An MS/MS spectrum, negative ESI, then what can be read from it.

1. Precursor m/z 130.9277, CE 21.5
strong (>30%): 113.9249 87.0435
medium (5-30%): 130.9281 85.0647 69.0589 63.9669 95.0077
Likely inorganic or metal-containing ion. A better scan would help confirm this. The spectrum may be mixed. It comes off at 574 s.

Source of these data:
Species: Solanum lycopersicum
MS platform: Thermo Q Exactive Plus Orbitrap
Preparation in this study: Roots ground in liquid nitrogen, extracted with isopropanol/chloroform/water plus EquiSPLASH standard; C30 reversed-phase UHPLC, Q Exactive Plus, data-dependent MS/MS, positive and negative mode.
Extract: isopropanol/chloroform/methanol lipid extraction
Treatment: hypoxia (48 h waterlogging)
Method: C30 reversed phase, negative mode
Material: roots
Strain: Moneymaker
Study: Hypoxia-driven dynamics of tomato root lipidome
